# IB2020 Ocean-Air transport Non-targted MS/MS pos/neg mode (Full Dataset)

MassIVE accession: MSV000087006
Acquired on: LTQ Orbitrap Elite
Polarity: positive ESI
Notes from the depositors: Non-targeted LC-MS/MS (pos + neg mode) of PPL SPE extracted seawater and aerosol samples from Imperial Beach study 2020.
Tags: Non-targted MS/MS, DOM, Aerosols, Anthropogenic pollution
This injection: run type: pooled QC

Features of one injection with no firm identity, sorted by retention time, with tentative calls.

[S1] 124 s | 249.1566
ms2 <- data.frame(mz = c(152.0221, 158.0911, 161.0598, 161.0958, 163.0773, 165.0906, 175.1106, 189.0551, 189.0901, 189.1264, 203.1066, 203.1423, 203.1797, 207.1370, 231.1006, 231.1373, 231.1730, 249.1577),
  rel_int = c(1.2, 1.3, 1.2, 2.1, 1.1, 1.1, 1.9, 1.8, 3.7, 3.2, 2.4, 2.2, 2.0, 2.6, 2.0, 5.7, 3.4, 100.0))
Ion formula C12H22N2NaO2+; adduct and structure open. This ion alone may not settle the call.

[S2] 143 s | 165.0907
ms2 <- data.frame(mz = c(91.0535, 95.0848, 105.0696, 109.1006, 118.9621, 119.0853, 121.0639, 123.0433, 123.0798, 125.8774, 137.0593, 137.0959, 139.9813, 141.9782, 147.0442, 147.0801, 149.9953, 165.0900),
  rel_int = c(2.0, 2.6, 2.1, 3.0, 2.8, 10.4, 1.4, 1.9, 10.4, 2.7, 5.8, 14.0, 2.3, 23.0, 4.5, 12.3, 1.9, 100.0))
C10H13O2+; most likely C10H12O2 as [M+H]+. No structure assigned.
Chance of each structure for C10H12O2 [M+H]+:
- Duroquinone, CC1=C(C)C(=O)C(C)=C(C)C1=O: 0.35
- 7a-methyl-2,3,6,7-tetrahydroindene-1,5-dione, CC12CCC(=O)C=C1CCC2=O: 0.04
- other: 0.61
Annotated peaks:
- 165.0900 C10H13O2+ precursor
- 147.0801 C10H11O+ (H2O lost)
- 137.0959 C9H13O+ (CO lost)
- 137.0593 C8H9O2+ (C2H4 lost)
- 123.0798 C8H11O+ (C2H2O lost)
- 123.0433 C7H7O2+ (C3H6 lost)
- 121.0639 C8H9O+ (C2H4O lost)
- 119.0853 C9H11+ (CH2O2 lost)
- 109.1006 C8H13+ (C2O2 lost)
- 105.0696 C8H9+ (C2H4O2 lost)
- 95.0848 C7H11+ (C3H2O2 lost)
- 91.0535 C7H7+ (C3H6O2 lost)

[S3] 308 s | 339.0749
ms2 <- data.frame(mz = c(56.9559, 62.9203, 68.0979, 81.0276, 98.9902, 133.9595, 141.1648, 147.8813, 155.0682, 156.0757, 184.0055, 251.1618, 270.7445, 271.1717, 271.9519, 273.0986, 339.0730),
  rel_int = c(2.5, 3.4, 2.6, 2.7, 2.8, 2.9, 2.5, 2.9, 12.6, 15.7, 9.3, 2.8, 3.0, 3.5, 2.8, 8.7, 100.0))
Ion formula probably C13H15N4O5S+.
Chance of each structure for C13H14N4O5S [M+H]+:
- COc1cc(NS(=O)(=O)c2ccc(NC=O)cc2)nc(OC)n1: 0.10
- COc1cc(OC)nc(NS(=O)(=O)c2ccc(NC=O)cc2)n1 (in silico): 0.10
- other: 0.80
Annotated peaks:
- 339.0730 C13H15N4O5S+ precursor
- 273.0986 C13H13N4O3+ (H2O2S lost)
- 184.0055 C7H6NO3S+
- 156.0757 C6H10N3O2+
- 155.0682 C6H9N3O2+•
- 98.9902 C4H3OS+

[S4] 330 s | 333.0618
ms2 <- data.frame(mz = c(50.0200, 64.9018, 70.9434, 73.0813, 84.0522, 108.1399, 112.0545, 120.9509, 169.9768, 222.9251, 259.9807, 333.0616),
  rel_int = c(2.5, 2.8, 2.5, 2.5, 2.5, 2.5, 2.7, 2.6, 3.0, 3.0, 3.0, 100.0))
Ion formula C12H14N4NaO4S+; adduct and structure open. This ion alone may not settle the call.

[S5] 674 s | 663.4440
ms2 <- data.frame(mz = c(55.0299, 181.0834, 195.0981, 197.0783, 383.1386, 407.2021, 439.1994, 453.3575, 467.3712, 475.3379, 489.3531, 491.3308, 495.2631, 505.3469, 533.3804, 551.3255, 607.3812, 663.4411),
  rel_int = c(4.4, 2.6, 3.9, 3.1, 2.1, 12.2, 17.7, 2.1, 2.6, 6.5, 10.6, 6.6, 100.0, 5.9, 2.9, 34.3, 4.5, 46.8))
Ion formula probably C33H68KO10+. This ion alone may not settle the call. Much of the strong signal is not assigned to this ion.

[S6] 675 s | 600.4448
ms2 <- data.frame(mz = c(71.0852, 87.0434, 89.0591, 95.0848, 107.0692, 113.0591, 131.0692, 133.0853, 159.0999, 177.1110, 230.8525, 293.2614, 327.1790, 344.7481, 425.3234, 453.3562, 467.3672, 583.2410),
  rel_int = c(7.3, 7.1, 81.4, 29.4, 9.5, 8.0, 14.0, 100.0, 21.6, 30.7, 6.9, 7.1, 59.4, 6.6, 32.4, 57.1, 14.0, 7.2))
Ion formula probably C33H62NO8+.
Annotated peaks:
- 453.3562 C27H49O5+
- 425.3234 C25H45O5+
- 327.1790 C17H27O6+
- 159.0999 C8H15O3+
- 131.0692 C6H11O3+
- 113.0591 C6H9O2+
- 107.0692 C4H11O3+
- 95.0848 C7H11+
- 87.0434 C4H7O2+
- 71.0852 C5H11+
